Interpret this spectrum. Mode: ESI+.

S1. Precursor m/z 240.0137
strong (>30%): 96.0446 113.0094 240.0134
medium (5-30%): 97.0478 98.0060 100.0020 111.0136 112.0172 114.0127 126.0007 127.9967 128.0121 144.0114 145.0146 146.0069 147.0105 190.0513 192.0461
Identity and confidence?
By mass alone: 100.0020 C3H2NO3+. Eluted at 1.6 min.

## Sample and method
Instrument: LTQ Orbitrap
Preparation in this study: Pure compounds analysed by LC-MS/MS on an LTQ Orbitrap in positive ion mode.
Method: LTQ Orbitrap, positive mode
Run type: standard
Material: pure plant-isolated natural compound
Dataset: MSMS-Chooser-[PF078-Stds-01]
Tags: Natural produtcs, Plant isolated compounds, Pure compounds
